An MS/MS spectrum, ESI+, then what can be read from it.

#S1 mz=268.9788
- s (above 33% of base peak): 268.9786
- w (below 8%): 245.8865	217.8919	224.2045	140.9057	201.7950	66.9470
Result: Likely inorganic or metal-containing ion. Retention time: 2.1 min.

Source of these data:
Mass spectrometer: Q Exactive HF
This injection: run type: pooled QC
Project: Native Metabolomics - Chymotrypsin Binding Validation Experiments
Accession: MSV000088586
